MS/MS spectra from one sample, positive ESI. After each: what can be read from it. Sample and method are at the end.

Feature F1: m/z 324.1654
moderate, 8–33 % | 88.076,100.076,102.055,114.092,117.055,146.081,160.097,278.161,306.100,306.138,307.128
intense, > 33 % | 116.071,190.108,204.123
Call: Ion formula probably C13H26NO8+. (p = 0.56). Observed at 130 s.
Annotated peaks: 204.123 C9H18NO4+; 190.108 C8H16NO4+; 160.097 C7H14NO3+; 146.081 C6H12NO3+; 117.055 C5H9O3+; 116.071 C5H10NO2+; 114.092 C6H12NO+; 102.055 C4H8NO2+; 100.076 C5H10NO+; 88.076 C4H10NO+

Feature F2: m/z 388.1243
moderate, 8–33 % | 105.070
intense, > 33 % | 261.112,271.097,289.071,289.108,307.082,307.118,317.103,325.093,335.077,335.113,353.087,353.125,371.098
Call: Composition C16H22NO10+; not identified further. (p = 0.99). Observed at 133 s.
Annotated peaks: 371.098 C16H19O10+ (loss of NH3); 353.087 C16H17O9+ (loss of H2O + NH3); 335.077 C16H15O8+ (loss of 2 H2O + NH3); 325.093 C15H17O8+ (loss of CH5NO2); 307.082 C15H15O7+ (loss of CH7NO3); 289.071 C15H13O6+ (loss of CH9NO4); 261.112 C15H17O4+; 105.070 C8H9+

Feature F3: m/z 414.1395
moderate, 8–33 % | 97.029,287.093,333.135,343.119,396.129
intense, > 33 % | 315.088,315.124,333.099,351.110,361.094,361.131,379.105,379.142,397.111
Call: Composition C18H24NO10+; not identified further. Observed at 144 s.

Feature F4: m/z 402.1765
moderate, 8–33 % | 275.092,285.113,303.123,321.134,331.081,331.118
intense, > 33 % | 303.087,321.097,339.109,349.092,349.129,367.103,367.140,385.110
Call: Ion C18H28NO9+, likely [M+NH4]+ of C18H24O9; structure open. (p = 0.98). Observed at 146 s.
Annotated peaks: 367.140 C18H23O8+ (loss of H2O + NH3); 349.129 C18H21O7+ (loss of 2 H2O + NH3); 339.109 C16H19O8+ (loss of C2H9NO); 331.118 C18H19O6+ (loss of H9NO3); 321.134 C17H21O6+ (loss of CH7NO3); 321.097 C16H17O7+ (loss of C2H11NO2); 303.123 C17H19O5+ (loss of CH9NO4); 303.087 C16H15O6+ (loss of C2H13NO3); 285.113 C17H17O4+; 275.092 C15H15O5+

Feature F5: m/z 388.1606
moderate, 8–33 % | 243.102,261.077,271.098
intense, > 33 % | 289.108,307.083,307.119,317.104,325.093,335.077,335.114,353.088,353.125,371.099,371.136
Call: Ion C17H26NO9+, likely [M+NH4]+ of C17H22O9; structure open. (p = 0.99). Observed at 147 s.
Annotated peaks: 325.093 C15H17O8+ (loss of C2H9NO); 307.119 C16H19O6+ (loss of CH7NO3); 307.083 C15H15O7+ (loss of C2H11NO2); 289.108 C16H17O5+ (loss of CH9NO4); 271.098 C16H15O4+; 261.077 C14H13O5+; 243.102 C15H15O3+

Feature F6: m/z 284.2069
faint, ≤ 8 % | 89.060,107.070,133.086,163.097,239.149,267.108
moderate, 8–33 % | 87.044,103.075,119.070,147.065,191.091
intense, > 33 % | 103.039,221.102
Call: Ion formula probably C12H30NO6+. (p = 0.59). Observed at 148 s.
Annotated peaks: 239.149 C10H23O6+ (loss of C2H7N); 147.065 C6H11O4+; 119.070 C5H11O3+; 107.070 C4H11O3+; 103.075 C5H11O2+; 103.039 C4H7O3+; 89.060 C4H9O2+; 87.044 C4H7O2+

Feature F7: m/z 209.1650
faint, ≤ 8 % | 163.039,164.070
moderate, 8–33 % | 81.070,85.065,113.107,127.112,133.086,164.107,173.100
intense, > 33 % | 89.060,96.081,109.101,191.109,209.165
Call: Ion formula probably C12H21N2O+. This scan alone may not settle the call. (p = 0.87). Observed at 150 s.
Annotated peaks: 209.165 C12H21N2O+ (precursor); 164.107 C10H14NO+ (loss of C2H7N); 127.112 C8H15O+ (loss of C4H6N2); 113.107 C6H13N2+ (loss of C6H8O); 109.101 C8H13+; 96.081 C6H10N+; 85.065 C5H9O+; 81.070 C6H9+

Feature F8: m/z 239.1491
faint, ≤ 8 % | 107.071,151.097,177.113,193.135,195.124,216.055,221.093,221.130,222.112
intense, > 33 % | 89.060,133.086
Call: Likely pentaethylene glycol, OCCOCCOCCOCCOCCO (C10H22O6, [M+H]+). Class: Organooxygen compounds. (p = 0.83). Observed at 155 s.
Annotated peaks: 133.086 C6H13O3+; 89.060 C4H9O2+
Ranked candidates for C10H22O6 [M+H]+: 0.83 pentaethylene glycol, OCCOCCOCCOCCOCCO; 0.17 none of these

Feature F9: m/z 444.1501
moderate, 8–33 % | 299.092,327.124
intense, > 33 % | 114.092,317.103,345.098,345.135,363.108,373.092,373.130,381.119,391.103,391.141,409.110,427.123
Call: Composition C19H26NO11+; not identified further. (p = 1.00). Observed at 161 s.
Annotated peaks: 427.123 C19H23O11+ (loss of NH3); 391.103 C19H19O9+ (loss of 2 H2O + NH3); 381.119 C18H21O9+ (loss of CH5NO2); 373.092 C19H17O8+ (loss of H9NO3); 363.108 C18H19O8+ (loss of CH7NO3); 345.098 C18H17O7+ (loss of CH9NO4); 317.103 C17H17O6+; 299.092 C17H15O5+

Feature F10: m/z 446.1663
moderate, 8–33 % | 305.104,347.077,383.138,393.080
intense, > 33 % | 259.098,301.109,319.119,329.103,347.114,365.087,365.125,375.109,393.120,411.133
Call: Ion C19H28NO11+, likely [M+NH4]+ of C19H24O11; structure open. Observed at 171 s.

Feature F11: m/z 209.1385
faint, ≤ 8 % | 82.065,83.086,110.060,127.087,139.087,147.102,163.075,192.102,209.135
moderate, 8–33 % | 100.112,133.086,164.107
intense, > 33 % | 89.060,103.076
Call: [M+H]+ of C9H20O5; best candidate, uncertain: COCCOCCOCCOCCO. (p = 0.57). Observed at 172 s.
Annotated peaks: 147.102 C7H15O3+ (loss of C2H6O2); 133.086 C6H13O3+ (loss of C3H8O2); 103.076 C5H11O2+; 89.060 C4H9O2+; 83.086 C6H11+
Ranked candidates for C9H20O5 [M+H]+: 0.57 COCCOCCOCCOCCO; 0.43 none of these

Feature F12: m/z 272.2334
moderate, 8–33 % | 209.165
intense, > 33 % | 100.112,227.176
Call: Ion formula probably C14H30N3O2+. This scan alone may not settle the call. (p = 0.73). Observed at 177 s.
Annotated peaks: 227.176 C12H23N2O2+ (loss of C2H7N); 209.165 C12H21N2O+ (loss of C2H9NO); 100.112 C6H14N+

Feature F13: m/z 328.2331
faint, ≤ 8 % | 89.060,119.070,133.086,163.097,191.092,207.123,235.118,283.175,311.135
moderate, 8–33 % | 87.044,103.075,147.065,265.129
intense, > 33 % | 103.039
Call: Ion C14H34NO7+, likely [M+NH4]+ of C14H30O7; structure open. This scan alone may not settle the call. (p = 0.75). Observed at 178 s.
Annotated peaks: 163.097 C7H15O4+; 147.065 C6H11O4+; 133.086 C6H13O3+; 103.075 C5H11O2+; 103.039 C4H7O3+; 89.060 C4H9O2+; 87.044 C4H7O2+

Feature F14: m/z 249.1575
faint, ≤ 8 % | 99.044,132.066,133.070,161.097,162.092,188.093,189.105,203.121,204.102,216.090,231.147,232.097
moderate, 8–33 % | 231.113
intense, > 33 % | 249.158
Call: Ion formula probably C12H22N2NaO2+. This ion alone may not settle the call. Observed at 178 s.

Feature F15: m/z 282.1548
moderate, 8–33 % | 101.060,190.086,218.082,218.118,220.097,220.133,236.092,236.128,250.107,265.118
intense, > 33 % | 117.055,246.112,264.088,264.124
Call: Composition C11H24NO7+; not identified further. This scan alone may not settle the call. Observed at 180 s.

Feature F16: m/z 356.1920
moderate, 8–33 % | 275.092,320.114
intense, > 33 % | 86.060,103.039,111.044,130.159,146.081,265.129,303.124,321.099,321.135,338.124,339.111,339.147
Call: Ion formula probably C14H30NO9+. This scan alone may not settle the call. Much of the strong signal is not assigned to this ion. Observed at 187 s.

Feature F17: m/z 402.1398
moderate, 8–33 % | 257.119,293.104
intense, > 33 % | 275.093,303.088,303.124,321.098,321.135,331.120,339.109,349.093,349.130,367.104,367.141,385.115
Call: Ion C17H24NO10+, likely [M+NH4]+ of C17H20O10; structure open. Observed at 188 s.

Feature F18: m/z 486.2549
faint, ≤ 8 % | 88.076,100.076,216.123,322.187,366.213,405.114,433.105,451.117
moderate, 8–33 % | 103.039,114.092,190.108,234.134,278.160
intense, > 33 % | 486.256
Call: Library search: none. Tentative formulas, best first: C20H40NO12+ (77% of fragment height). If C20H40NO12+: fragment formulas: 366.213 C16H32NO8+, 322.187 C14H28NO7+, 278.160 C12H24NO6+, 234.134 C10H20NO5+, 216.123 C10H18NO4+, 190.108 C8H16NO4+, 103.039 C4H7O3+. Observed at 189 s.

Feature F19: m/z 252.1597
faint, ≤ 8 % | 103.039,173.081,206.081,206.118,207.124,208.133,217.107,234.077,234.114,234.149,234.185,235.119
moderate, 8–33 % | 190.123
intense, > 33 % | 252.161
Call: Ion formula probably C14H22NO3+. (p = 0.83). Observed at 189 s.
Annotated peaks: 252.161 C14H22NO3+ (precursor); 234.149 C14H20NO2+ (loss of H2O); 208.133 C12H18NO2+ (loss of C2H4O); 206.118 C12H16NO2+ (loss of C2H6O); 190.123 C12H16NO+ (loss of C2H6O2); 103.039 C4H7O3+

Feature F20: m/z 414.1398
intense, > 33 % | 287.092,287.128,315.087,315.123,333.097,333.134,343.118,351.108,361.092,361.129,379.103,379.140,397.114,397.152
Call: Ion C18H24NO10+, likely [M+NH4]+ of C18H20O10; structure open. (p = 0.89). Observed at 193 s.
Annotated peaks: 397.114 C18H21O10+ (loss of NH3); 379.103 C18H19O9+ (loss of H2O + NH3); 361.092 C18H17O8+ (loss of 2 H2O + NH3); 351.108 C17H19O8+ (loss of CH5NO2); 333.097 C17H17O7+ (loss of CH7NO3); 315.087 C17H15O6+ (loss of CH9NO4); 287.128 C17H19O4+; 287.092 C16H15O5+

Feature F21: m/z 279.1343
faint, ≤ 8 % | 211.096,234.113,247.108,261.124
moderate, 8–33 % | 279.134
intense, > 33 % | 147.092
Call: Likely alpha-ribazole, Cc1cc2ncn(C3OC(CO)C(O)C3O)c2cc1C (C14H18N2O4, [M+H]+). Class: Nucleoside and nucleotide analogues. (p = 0.81). Observed at 197 s.
Annotated peaks: 279.134 C14H19N2O4+ (precursor); 261.124 C14H17N2O3+ (loss of H2O); 247.108 C13H15N2O3+ (loss of CH4O); 147.092 C9H11N2+
Ranked candidates for C14H18N2O4 [M+H]+: 0.81 alpha-ribazole, Cc1cc2ncn(C3OC(CO)C(O)C3O)c2cc1C; 0.19 none of these

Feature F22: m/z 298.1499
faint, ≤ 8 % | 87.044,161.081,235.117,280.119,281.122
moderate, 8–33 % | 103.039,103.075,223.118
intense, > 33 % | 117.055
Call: [M+NH4]+ of C11H20O8; best candidate, uncertain: COC(=O)COCCOCCOCCOCC(=O)O. Class: Carboxylic acids and derivatives. (p = 0.57). Observed at 197 s.
Annotated peaks: 223.118 C9H19O6+ (loss of C2H5NO2); 161.081 C7H13O4+; 117.055 C5H9O3+; 103.075 C5H11O2+; 103.039 C4H7O3+
Ranked candidates for C11H20O8 [M+NH4]+: 0.57 COC(=O)COCCOCCOCCOCC(=O)O; 0.43 none of these

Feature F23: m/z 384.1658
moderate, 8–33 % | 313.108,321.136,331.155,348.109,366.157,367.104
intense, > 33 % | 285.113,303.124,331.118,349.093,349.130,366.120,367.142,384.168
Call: Ion C18H26NO8+, likely [M+NH4]+ of C18H22O8; structure open. Observed at 200 s.

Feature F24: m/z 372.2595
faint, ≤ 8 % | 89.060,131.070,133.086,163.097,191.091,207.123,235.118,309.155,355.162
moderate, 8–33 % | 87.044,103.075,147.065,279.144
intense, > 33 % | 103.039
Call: Ion C16H38NO8+, likely [M+NH4]+ of C16H34O8; structure open. (p = 0.79). Observed at 202 s.
Annotated peaks: 191.091 C8H15O5+; 163.097 C7H15O4+; 147.065 C6H11O4+; 133.086 C6H13O3+; 131.070 C6H11O3+; 103.075 C5H11O2+; 103.039 C4H7O3+; 89.060 C4H9O2+; 87.044 C4H7O2+
Ranked candidates for C16H34O8 [M+NH4]+: 0.13 CCOCCOCCOCCOCCOCCOCCOCCO; 0.87 none of these

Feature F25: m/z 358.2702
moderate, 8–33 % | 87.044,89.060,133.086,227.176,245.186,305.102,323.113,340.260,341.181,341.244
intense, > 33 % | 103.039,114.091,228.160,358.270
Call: [M+H]+ of C18H35N3O4; best candidate, uncertain: 6-[6-(6-aminohexanoylamino)hexanoylamino]hexanoic acid, NCCCCCC(=O)NCCCCCC(=O)NCCCCCC(=O)O. (p = 0.68). Observed at 202 s.
Annotated peaks: 358.270 C18H36N3O4+ (precursor); 341.244 C18H33N2O4+ (loss of NH3); 340.260 C18H34N3O3+ (loss of H2O); 245.186 C12H25N2O3+; 228.160 C12H22NO3+; 227.176 C12H23N2O2+; 114.091 C6H12NO+; 103.039 C4H7O3+; 87.044 C4H7O2+
Ranked candidates for C18H35N3O4 [M+H]+: 0.68 6-[6-(6-aminohexanoylamino)hexanoylamino]hexanoic acid, NCCCCCC(=O)NCCCCCC(=O)NCCCCCC(=O)O; 0.32 none of these

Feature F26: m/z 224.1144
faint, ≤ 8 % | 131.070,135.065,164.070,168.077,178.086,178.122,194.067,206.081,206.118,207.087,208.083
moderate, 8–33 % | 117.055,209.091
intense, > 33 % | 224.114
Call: Ion C9H14N5O2+, likely [M+H]+ of C9H13N5O2; structure open. Observed at 203 s.

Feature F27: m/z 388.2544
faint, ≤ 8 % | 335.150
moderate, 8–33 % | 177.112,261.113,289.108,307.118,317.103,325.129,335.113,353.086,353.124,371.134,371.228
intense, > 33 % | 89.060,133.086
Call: [M+NH4]+ of C16H34O9; best candidate, uncertain: Octaethylene glycol, OCCOCCOCCOCCOCCOCCOCCOCCO. (p = 0.60). Observed at 203 s.
Annotated peaks: 371.228 C16H35O9+ (loss of NH3); 177.112 C8H17O4+; 133.086 C6H13O3+; 89.060 C4H9O2+
Ranked candidates for C16H34O9 [M+NH4]+: 0.60 Octaethylene glycol, OCCOCCOCCOCCOCCOCCOCCOCCO; 0.40 none of these

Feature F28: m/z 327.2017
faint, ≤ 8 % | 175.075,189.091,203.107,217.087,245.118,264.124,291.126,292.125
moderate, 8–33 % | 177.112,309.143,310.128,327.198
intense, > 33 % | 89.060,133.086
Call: [M+H]+ of C14H30O8; a weak lead is heptaethylene glycol, OCCOCCOCCOCCOCCOCCOCCO or something close to it. (p = 0.69). Observed at 204 s.
Annotated peaks: 177.112 C8H17O4+; 133.086 C6H13O3+; 89.060 C4H9O2+
Ranked candidates for C14H30O8 [M+H]+: 0.14 heptaethylene glycol, OCCOCCOCCOCCOCCOCCOCCO; 0.86 none of these

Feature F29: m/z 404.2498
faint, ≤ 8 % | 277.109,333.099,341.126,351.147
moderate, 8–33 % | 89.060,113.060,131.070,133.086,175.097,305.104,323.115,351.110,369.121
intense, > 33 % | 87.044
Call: Ion formula probably C16H38NO10+. This ion alone may not settle the call. (p = 0.72). Observed at 204 s.
Annotated peaks: 175.097 C8H15O4+; 133.086 C6H13O3+; 131.070 C6H11O3+; 113.060 C6H9O2+; 89.060 C4H9O2+; 87.044 C4H7O2+

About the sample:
Source given for the study: environmental samples
Mass spectrometer: Q Exactive
Study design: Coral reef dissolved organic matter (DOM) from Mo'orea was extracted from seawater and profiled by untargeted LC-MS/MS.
Method: Q Exactive LC-MS/MS, PPL extract
Material: seawater DOM (PPL extract)
Setting: coral reef, Mo'orea
Data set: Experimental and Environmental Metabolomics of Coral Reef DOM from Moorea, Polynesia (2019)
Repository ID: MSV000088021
